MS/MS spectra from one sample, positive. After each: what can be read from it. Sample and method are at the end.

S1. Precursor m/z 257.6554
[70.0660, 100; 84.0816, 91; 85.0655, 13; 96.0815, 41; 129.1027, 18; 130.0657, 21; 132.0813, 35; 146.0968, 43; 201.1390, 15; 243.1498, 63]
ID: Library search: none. Formula: undetermined. Observed at 6.1 min.

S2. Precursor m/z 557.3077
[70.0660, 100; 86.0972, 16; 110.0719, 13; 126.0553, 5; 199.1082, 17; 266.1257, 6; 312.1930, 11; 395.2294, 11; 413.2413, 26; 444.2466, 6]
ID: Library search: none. Formula: undetermined. Low-mass fragments fit 126.0553 C6H8NO2+, 110.0719 C5H8N3+, 86.0972 C5H12N+. Observed at 6.6 min.

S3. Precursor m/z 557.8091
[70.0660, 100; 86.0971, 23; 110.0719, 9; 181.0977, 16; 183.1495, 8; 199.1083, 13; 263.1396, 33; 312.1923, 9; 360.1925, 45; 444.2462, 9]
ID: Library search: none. Formula: undetermined. Low-mass fragments fit 110.0719 C5H8N3+, 86.0971 C5H12N+. Observed at 6.7 min.

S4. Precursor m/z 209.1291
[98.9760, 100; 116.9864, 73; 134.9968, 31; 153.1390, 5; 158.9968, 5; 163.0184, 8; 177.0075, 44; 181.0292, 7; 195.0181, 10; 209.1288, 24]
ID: Ion formula probably C11H17N2O2+. This spectrum alone may not be enough to confirm it. Much of the strong signal is not assigned to this ion. Observed at 6.7 min.

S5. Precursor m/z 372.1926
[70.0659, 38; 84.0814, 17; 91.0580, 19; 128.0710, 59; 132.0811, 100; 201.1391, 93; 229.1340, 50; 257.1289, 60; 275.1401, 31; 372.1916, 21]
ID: Ion C20H26N3O4+, likely [M+H]+ of C20H25N3O4; structure open. Likely class: Carboxylic acids and derivatives. Estimated probability 0.86. Observed at 6.8 min.
Ranked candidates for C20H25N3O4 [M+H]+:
O=C(O)C1CCCN1C(=O)C(Cc1ccccc1)N1CN2CCCC2C1=O (in silico) 10%
none of these 90%
Peak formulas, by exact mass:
70.0659 = C4H8N+
84.0814 = C5H10N+
128.0710 = C6H10NO2+
132.0811 = C9H10N+
201.1391 = C13H17N2+
229.1340 = C14H17N2O+
257.1289 = C15H17N2O2+
275.1401 = C15H19N2O3+ loss of C5H7NO
372.1916 = C20H26N3O4+ precursor

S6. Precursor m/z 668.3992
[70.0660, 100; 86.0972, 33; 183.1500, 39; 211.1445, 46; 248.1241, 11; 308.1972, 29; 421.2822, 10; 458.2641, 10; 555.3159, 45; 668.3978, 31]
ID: [M+H]+ of C31H53N7O9; a weak lead is CCC(C)C(N)C(=O)N1CCCC1C(=O)N1CCCC1C(=O)NC(CC(C)C)C(=O)NC(C(=O)NC(CCC(N)=O)C(=O)O)C(C)O or something close to it. Likely class: Polypeptides. Estimated probability 0.52. Observed at 6.5 min.
Ranked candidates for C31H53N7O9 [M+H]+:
CCC(C)C(N)C(=O)N1CCCC1C(=O)N1CCCC1C(=O)NC(CC(C)C)C(=O)NC(C(=O)NC(CCC(N)=O)C(=O)O)C(C)O 19%
none of these 81%
Peak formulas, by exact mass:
70.0660 = C4H8N+
86.0972 = C5H12N+
183.1500 = C10H19N2O+
211.1445 = C11H19N2O2+
248.1241 = C9H18N3O5+
308.1972 = C16H26N3O3+
555.3159 = C25H43N6O8+
668.3978 = C31H54N7O9+ precursor

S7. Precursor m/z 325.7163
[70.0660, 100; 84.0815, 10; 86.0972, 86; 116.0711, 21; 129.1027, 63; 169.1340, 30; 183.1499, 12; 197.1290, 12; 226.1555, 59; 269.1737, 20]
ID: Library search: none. Formula: undetermined. Low-mass fragments fit 116.0711 C5H10NO2+, 86.0972 C5H12N+, 84.0815 C5H10N+. Observed at 6.6 min.

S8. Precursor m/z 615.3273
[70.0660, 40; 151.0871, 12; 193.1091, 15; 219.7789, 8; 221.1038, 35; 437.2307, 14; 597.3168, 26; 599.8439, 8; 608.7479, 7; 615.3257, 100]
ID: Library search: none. Formula: undetermined. Precursor loses H2O to 597.3168. Low-mass fragments fit 151.0871 C8H11N2O+. Observed at 6.5 min.

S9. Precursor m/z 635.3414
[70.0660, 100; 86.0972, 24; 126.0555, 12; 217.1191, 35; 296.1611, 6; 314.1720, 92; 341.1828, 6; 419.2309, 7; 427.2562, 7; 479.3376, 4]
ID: Ion C30H47N6O9+, likely [M+H]+ of C30H46N6O9; structure open. Estimated probability 0.77. Observed at 6.4 min.
Ranked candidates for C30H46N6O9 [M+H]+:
CC(C)CC(NC(=O)C1CCCN1C(=O)C1CCC(=O)N1)C(=O)N1CCCC1C(=O)N1CCCC1C(=O)NC(C(=O)O)C(C)O (in silico) 12%
none of these 88%
Peak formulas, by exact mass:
70.0660 = C4H8N+
86.0972 = C5H12N+
126.0555 = C6H8NO2+
217.1191 = C9H17N2O4+
296.1611 = C14H22N3O4+
314.1720 = C14H24N3O5+
419.2309 = C21H31N4O5+
427.2562 = C20H35N4O6+

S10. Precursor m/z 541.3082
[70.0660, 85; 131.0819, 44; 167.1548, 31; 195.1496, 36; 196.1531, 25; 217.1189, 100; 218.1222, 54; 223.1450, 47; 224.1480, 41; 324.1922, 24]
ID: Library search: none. Formula: undetermined. Low-mass fragments fit 167.1548 C10H19N2+, 131.0819 C5H11N2O2+. Observed at 6.5 min.

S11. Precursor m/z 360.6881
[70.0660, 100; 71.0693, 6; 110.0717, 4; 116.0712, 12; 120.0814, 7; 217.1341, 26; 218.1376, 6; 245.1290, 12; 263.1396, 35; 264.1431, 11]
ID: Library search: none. Formula: undetermined. Low-mass fragments fit 120.0814 C8H10N+, 116.0712 C5H10NO2+. Observed at 6.2 min.

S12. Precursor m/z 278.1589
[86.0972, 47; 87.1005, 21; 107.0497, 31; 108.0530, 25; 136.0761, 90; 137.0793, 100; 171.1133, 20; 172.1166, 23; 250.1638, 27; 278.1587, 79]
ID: The ion is C15H21N2O3+. Likely class: Carboxylic acids and derivatives. What was isolated is the M+1 isotope of that ion. Estimated probability 0.94. Observed at 6.6 min.

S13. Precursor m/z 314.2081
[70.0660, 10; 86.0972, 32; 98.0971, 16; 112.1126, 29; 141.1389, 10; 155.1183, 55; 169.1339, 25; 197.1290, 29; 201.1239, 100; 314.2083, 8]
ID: Ion C15H28N3O4+, likely [M+H]+ of C15H27N3O4; structure open. Likely class: Carboxylic acids and derivatives. Estimated probability 0.78. Observed at 6.7 min.
Peak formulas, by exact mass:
70.0660 = C4H8N+
86.0972 = C5H12N+
98.0971 = C6H12N+
112.1126 = C7H14N+
141.1389 = C8H17N2+
155.1183 = C8H15N2O+
169.1339 = C9H17N2O+
197.1290 = C10H17N2O2+
201.1239 = C9H17N2O3+
314.2083 = C15H28N3O4+ precursor

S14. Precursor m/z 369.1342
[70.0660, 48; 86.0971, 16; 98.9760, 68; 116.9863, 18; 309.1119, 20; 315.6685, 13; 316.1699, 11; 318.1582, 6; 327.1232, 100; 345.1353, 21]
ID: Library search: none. Formula: undetermined. Precursor loses C2H2O to 327.1232. Low-mass fragments fit 86.0971 C5H12N+. Observed at 6.6 min.

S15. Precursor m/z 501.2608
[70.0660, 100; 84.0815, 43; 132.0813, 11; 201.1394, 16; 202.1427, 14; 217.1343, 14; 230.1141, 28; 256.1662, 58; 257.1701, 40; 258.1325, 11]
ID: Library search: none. Formula: undetermined. Low-mass fragments fit 132.0813 C9H10N+, 84.0815 C5H10N+. Observed at 6.3 min.

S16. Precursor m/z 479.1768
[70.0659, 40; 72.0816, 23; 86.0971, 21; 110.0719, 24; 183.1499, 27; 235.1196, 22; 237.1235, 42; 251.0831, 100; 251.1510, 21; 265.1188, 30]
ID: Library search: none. Formula: undetermined. Low-mass fragments fit 110.0719 C5H8N3+, 86.0971 C5H12N+. Observed at 6.1 min.

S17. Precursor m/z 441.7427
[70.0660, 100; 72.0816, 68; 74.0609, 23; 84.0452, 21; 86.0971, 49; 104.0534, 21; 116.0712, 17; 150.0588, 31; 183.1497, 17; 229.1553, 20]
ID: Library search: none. Formula: undetermined. Low-mass fragments fit 116.0712 C5H10NO2+, 86.0971 C5H12N+, 84.0452 C4H6NO+. Observed at 6.5 min.

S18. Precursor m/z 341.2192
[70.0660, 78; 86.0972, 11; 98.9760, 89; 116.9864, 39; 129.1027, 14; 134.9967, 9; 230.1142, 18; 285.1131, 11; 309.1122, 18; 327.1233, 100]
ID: Ion C16H29N4O4+, likely [M+H]+ of C16H28N4O4; structure open. Much of the strong signal is not assigned to this ion. Observed at 6.6 min.

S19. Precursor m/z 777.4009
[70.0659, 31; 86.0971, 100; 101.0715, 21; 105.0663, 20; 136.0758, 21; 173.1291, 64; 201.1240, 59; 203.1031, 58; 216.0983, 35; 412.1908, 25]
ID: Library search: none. Formula: undetermined. Low-mass fragments fit 173.1291 C8H17N2O2+, 136.0758 C8H10NO+, 105.0663 C3H9N2O2+, 101.0715 C4H9N2O+, 86.0971 C5H12N+. Observed at 6.6 min.

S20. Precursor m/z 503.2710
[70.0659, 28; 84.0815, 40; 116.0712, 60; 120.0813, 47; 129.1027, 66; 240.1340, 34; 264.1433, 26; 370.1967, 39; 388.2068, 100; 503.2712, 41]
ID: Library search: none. Formula: undetermined. Low-mass fragments fit 129.1027 C6H13N2O+, 120.0813 C8H10N+, 116.0712 C5H10NO2+, 84.0815 C5H10N+. Observed at 6.8 min.

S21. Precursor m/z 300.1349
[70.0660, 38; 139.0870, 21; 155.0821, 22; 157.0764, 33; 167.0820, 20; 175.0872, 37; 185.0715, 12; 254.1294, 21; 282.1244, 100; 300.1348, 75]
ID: [M+H]+ of C16H17N3O3; a weak lead is O=C1C2CC3(O)c4ccccc4NC3N2C(=O)C2CCCN12 or something close to it. Likely class: Indoles and derivatives. Estimated probability 0.53. Observed at 6.5 min.
Ranked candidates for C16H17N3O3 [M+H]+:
O=C1C2CC3(O)c4ccccc4NC3N2C(=O)C2CCCN12 53%
none of these 47%
Peak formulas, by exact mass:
70.0660 = C4H8N+
139.0870 = C7H11N2O+
155.0821 = C7H11N2O2+
157.0764 = C10H9N2+
167.0820 = C8H11N2O2+
175.0872 = C10H11N2O+
185.0715 = C11H9N2O+
254.1294 = C15H16N3O+ loss of CH2O2
282.1244 = C16H16N3O2+ loss of H2O
300.1348 = C16H18N3O3+ precursor

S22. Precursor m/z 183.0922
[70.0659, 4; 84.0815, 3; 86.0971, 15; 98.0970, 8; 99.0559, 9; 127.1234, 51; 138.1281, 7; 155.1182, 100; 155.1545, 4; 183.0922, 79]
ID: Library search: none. Formula: undetermined. Observed at 6.8 min.

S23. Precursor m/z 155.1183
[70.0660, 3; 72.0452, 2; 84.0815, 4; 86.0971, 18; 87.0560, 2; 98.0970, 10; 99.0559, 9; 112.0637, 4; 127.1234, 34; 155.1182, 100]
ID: Ion C8H15N2O+, likely [M+H]+ of C8H14N2O; structure open. Estimated probability 0.73. Observed at 6.9 min.
Peak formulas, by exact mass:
70.0660 = C4H8N+ loss of C4H7NO
72.0452 = C3H6NO+ loss of C5H9N
84.0815 = C5H10N+ loss of C3H5NO
86.0971 = C5H12N+ loss of C3H3NO
87.0560 = C3H7N2O+ loss of C5H8
98.0970 = C6H12N+ loss of C2H3NO
99.0559 = C4H7N2O+ loss of C4H8
127.1234 = C7H15N2+ loss of CO
155.1182 = C8H15N2O+ precursor

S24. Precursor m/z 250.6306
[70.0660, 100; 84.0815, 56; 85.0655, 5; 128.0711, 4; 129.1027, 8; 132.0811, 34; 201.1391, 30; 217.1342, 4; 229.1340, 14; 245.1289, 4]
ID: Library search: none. Formula: undetermined. Observed at 6.3 min.

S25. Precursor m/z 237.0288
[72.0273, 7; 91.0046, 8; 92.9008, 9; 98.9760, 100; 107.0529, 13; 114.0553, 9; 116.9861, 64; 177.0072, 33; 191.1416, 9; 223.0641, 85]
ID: Likely siloxane background ion. Estimated probability 0.95. Observed at 6.8 min.

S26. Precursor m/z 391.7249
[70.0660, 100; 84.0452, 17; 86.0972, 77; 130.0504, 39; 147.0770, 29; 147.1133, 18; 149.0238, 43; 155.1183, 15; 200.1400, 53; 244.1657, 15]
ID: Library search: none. Formula: undetermined. Low-mass fragments fit 155.1183 C8H15N2O+, 147.1133 C6H15N2O2+, 147.0770 C5H11N2O3+, 130.0504 C5H8NO3+, 86.0972 C5H12N+. Observed at 6.5 min.

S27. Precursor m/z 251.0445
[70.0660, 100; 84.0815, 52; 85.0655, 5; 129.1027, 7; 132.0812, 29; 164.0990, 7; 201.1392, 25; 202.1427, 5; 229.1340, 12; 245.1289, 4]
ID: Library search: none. Formula: undetermined. Low-mass fragments fit 85.0655 C5H9O+, 84.0815 C5H10N+. Observed at 6.3 min.

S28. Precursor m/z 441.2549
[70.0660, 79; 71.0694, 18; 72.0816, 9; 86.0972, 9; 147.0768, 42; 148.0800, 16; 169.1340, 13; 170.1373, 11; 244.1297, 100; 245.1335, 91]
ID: Ion C20H34N5O6+, likely [M+H]+ of C20H33N5O6; structure open. What was isolated is the M+1 isotope of that ion. Estimated probability 0.88. Observed at 6.3 min.

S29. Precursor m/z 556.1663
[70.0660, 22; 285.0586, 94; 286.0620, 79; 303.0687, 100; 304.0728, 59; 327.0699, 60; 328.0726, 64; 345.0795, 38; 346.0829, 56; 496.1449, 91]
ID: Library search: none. Formula: undetermined. Precursor loses C2H4O2 to 496.1449. Observed at 6.1 min.

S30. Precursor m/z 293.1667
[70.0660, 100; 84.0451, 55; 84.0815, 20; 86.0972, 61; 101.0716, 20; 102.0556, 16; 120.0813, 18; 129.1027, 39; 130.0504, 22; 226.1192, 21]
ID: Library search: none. Formula: undetermined. Low-mass fragments fit 130.0504 C5H8NO3+, 120.0813 C8H10N+, 102.0556 C4H8NO2+, 101.0716 C4H9N2O+, 86.0972 C5H12N+, 84.0815 C5H10N+, 84.0451 C4H6NO+. Observed at 6.2 min.

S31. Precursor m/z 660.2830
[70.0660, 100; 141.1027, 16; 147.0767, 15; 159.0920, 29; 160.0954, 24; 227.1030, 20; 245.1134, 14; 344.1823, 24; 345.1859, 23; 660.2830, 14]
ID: [M+H]+ of C29H38N8O10; a weak lead is NC(=O)CCC(NC(=O)C(CC(=O)O)NC(=O)C(Cc1c[nH]c2ccccc12)NC(=O)C1CCCN1C(=O)C(N)CC(N)=O)C(=O)O or something close to it. What was isolated is the M+1 isotope of that ion. Estimated probability 0.65. Observed at 6.2 min.

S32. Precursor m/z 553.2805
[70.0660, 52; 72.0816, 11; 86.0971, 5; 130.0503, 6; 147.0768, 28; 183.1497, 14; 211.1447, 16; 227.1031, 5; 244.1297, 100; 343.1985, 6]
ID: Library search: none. Formula: undetermined. Low-mass fragments fit 147.0768 C5H11N2O3+, 130.0503 C5H8NO3+, 86.0971 C5H12N+. Observed at 6.3 min.

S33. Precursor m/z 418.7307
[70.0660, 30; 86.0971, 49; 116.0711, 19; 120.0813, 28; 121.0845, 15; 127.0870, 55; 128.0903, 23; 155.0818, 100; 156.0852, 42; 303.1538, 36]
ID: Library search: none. Formula: undetermined. Low-mass fragments fit 155.0818 C7H11N2O2+, 127.0870 C6H11N2O+, 120.0813 C8H10N+, 116.0711 C5H10NO2+, 86.0971 C5H12N+. Observed at 6.6 min.

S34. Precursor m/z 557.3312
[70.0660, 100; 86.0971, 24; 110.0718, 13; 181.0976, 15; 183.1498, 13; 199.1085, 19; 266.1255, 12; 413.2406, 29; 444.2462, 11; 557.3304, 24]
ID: Ion formula probably C25H45N6O8+. Estimated probability 0.60. Observed at 6.7 min.
Peak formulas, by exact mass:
70.0660 = C4H8N+
86.0971 = C5H12N+
110.0718 = C5H8N3+
181.0976 = C9H13N2O2+
183.1498 = C10H19N2O+
199.1085 = C9H15N2O3+
266.1255 = C11H16N5O3+
413.2406 = C19H33N4O6+
444.2462 = C19H34N5O7+
557.3304 = C25H45N6O8+ precursor

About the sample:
Organism or sample type: Pseudomonas baetica
MS platform: Q Exactive
Preparation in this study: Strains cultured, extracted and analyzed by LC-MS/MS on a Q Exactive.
Strain: 04-6(1)
Study: Tiny Earth JGI strains Batch 1
